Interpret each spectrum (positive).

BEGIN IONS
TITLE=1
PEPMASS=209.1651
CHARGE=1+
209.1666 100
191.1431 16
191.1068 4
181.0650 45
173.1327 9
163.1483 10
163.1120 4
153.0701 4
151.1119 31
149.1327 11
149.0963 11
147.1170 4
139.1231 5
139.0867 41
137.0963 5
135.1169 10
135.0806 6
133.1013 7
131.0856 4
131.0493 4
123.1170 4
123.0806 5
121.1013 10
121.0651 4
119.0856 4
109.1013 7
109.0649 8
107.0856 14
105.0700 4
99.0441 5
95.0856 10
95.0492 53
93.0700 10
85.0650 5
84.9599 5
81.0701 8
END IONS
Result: By mass alone: 163.1483 C12H19+, 163.1120 C11H15O+, 151.1119 C10H15O+, 149.1327 C11H17+, 149.0963 C10H13O+, 147.1170 C11H15+, 139.1231 C8H15N2+, 139.0867 C7H11N2O+, 137.0963 C9H13O+, 135.1169 C10H15+, 135.0806 C9H11O+, 133.1013 C10H13+, 123.1170 C9H15+, 123.0806 C8H11O+, 121.0651 C8H9O+, 119.0856 C9H11+, 109.1013 C8H13+, 109.0649 C7H9O+, 107.0856 C8H11+, 105.0700 C8H9+, 95.0856 C7H11+, 95.0492 C6H7O+, 93.0700 C7H9+, 85.0650 C5H9O+, 81.0701 C6H9+. Formula: undetermined. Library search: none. Retention 8.4 min.

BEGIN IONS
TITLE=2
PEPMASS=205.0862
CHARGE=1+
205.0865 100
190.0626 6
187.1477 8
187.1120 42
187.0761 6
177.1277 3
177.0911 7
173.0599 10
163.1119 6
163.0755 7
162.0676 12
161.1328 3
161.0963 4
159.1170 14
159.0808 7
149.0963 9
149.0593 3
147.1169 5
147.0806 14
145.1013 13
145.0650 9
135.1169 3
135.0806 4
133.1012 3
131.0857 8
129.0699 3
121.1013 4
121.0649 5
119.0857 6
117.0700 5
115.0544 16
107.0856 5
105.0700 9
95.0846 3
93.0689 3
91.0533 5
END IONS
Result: The ion is C12H13O3+. Retention 8.6 min.
Peaks: 105.0700 C8H9+; 107.0856 C8H11+ (C4H2O3 lost); 115.0544 C9H7+ (C3H6O3 lost); 117.0700 C9H9+ (C3H4O3 lost); 119.0857 C9H11+ (C3H2O3 lost); 121.0649 C8H9O+ (C4H4O2 lost); 129.0699 C10H9+ (C2H4O3 lost); 131.0857 C10H11+ (C2H2O3 lost); 133.1012 C10H13+ (C2O3 lost); 135.0806 C9H11O+ (C3H2O2 lost); 145.0650 C10H9O+ (C2H4O2 lost); 147.0806 C10H11O+ (C2H2O2 lost); 149.0593 C9H9O2+ (C3H4O lost); 149.0963 C10H13O+ (C2O2 lost); 159.0808 C11H11O+ (CH2O2 lost); 161.0963 C11H13O+ (CO2 lost); 162.0676 C10H10O2+•; 163.0755 C10H11O2+ (C2H2O lost); 173.0599 C11H9O2+ (CH4O lost); 177.0911 C11H13O2+ (CO lost); 187.0761 C12H11O2+ (H2O lost); 190.0626 C11H10O3+•; 205.0865 C12H13O3+ (precursor)

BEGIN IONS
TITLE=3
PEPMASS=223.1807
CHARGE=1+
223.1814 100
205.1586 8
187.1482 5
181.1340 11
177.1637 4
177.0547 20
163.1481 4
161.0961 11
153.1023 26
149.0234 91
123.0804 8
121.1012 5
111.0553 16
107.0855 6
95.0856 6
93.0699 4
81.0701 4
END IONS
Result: Precursor loses C3H6 to 181.1340. By mass alone: 153.1023 C8H13N2O+, 123.0804 C8H11O+, 111.0553 C5H7N2O+, 107.0855 C8H11+, 95.0856 C7H11+. Formula: undetermined. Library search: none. Retention 9.0 min.

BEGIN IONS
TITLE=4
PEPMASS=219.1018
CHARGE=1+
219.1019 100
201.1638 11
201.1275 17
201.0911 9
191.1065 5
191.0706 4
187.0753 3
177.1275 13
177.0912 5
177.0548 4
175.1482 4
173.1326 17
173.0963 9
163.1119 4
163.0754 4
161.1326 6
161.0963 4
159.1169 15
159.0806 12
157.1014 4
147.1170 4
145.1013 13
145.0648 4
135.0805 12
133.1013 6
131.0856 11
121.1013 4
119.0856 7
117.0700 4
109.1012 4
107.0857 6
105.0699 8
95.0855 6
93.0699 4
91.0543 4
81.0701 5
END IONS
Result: The ion is C13H15O3+. Retention 9.0 min.
Peaks: 81.0701 C6H9+; 91.0543 C7H7+; 93.0699 C7H9+; 95.0855 C7H11+; 105.0699 C8H9+; 107.0857 C8H11+; 117.0700 C9H9+; 119.0856 C9H11+; 131.0856 C10H11+ (C3H4O3 lost); 133.1013 C10H13+ (C3H2O3 lost); 135.0805 C9H11O+ (C4H4O2 lost); 145.0648 C10H9O+ (C3H6O2 lost); 145.1013 C11H13+ (C2H2O3 lost); 147.1170 C11H15+ (C2O3 lost); 157.1014 C12H13+ (CH2O3 lost); 159.0806 C11H11O+ (C2H4O2 lost); 161.0963 C11H13O+ (C2H2O2 lost); 163.0754 C10H11O2+ (C3H4O lost); 163.1119 C11H15O+ (C2O2 lost); 173.0963 C12H13O+ (CH2O2 lost); 177.0548 C10H9O3+ (C3H6 lost); 177.0912 C11H13O2+ (C2H2O lost); 187.0753 C12H11O2+ (CH4O lost); 191.0706 C11H11O3+ (C2H4 lost); 191.1065 C12H15O2+ (CO lost); 201.0911 C13H13O2+ (H2O lost); 219.1019 C13H15O3+ (precursor)

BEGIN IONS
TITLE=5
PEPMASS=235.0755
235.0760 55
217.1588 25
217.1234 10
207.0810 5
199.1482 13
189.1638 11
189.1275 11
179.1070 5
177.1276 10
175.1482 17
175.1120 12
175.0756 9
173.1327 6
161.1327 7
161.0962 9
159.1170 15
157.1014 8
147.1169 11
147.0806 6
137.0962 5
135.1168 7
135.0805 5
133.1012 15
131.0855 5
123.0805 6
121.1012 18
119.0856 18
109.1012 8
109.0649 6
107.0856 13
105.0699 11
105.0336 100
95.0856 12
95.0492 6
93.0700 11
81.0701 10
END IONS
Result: Ion formula probably C16H11O2+. Retention 9.1 min.

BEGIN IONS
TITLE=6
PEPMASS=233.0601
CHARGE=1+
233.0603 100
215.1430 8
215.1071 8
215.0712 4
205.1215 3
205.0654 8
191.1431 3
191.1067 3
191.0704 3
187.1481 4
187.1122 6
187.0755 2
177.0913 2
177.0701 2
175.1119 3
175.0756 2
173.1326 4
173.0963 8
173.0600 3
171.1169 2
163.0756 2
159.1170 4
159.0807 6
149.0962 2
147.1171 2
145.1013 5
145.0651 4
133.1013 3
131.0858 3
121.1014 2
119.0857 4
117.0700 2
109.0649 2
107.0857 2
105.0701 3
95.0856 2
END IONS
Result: Precursor loses CO to 205.0654. By mass alone: 109.0649 C7H9O+, 95.0856 C7H11+. Formula: undetermined. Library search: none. Retention 8.3 min.

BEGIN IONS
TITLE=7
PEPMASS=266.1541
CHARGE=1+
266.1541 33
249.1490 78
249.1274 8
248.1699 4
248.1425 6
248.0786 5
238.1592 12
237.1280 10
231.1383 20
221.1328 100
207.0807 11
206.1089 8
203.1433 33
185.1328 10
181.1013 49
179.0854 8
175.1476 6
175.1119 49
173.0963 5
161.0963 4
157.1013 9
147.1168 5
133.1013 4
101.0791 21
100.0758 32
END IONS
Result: Likely formula C18H19NO ([M+H]+, ion C18H20NO+). Retention 8.7 min.
Peaks: 100.0758 C5H10NO+; 133.1013 C10H13+; 147.1168 C11H15+; 157.1013 C12H13+; 161.0963 C11H13O+; 173.0963 C12H13O+ (C6H7N lost); 175.1119 C12H15O+ (C6H5N lost); 179.0854 C14H11+ (C4H9NO lost); 181.1013 C14H13+ (C4H7NO lost); 185.1328 C14H17+ (C4H3NO lost); 207.0807 C15H11O+ (C3H9N lost); 221.1328 C17H17+ (CH3NO lost); 237.1280 C17H17O+ (CH3N lost); 238.1592 C17H20N+ (CO lost); 249.1274 C18H17O+ (NH3 lost); 266.1541 C18H20NO+ (precursor)

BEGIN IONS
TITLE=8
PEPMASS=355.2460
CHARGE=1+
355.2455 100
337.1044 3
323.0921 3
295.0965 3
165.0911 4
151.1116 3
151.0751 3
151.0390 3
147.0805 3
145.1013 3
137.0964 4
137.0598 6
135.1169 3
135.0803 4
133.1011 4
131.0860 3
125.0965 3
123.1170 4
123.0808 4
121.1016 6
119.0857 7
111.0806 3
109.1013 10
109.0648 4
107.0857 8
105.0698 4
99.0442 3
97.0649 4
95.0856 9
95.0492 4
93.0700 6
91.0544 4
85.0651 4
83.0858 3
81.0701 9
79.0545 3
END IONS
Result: [M+Na]+ of C18H36O5; a weak lead is 11,12,13-trihydroxyoctadecanoic acid, CCCCCC(O)C(O)C(O)CCCCCCCCCC(=O)O or something close to it. Class: Fatty Acyls. This ion alone may not settle the call. Retention 8.9 min.
Peaks: 79.0545 C6H7+; 81.0701 C6H9+; 83.0858 C6H11+; 85.0651 C5H9O+; 91.0544 C7H7+; 93.0700 C7H9+; 95.0492 C6H7O+; 95.0856 C7H11+; 97.0649 C6H9O+; 99.0442 C5H7O2+; 105.0698 C8H9+; 107.0857 C8H11+; 109.0648 C7H9O+; 109.1013 C8H13+; 111.0806 C7H11O+; 119.0857 C9H11+; 123.0808 C8H11O+; 123.1170 C9H15+; 125.0965 C8H13O+; 131.0860 C10H11+; 133.1011 C10H13+; 135.0803 C9H11O+; 135.1169 C10H15+; 137.0598 C8H9O2+; 137.0964 C9H13O+; 145.1013 C11H13+; 147.0805 C10H11O+; 151.0751 C9H11O2+; 151.1116 C10H15O+; 165.0911 C10H13O2+; 355.2455 C18H36NaO5+ (precursor)

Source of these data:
Source given for the study: environmental samples
MS platform: Q Exactive
Sample: material: aerosol filter extract
Study: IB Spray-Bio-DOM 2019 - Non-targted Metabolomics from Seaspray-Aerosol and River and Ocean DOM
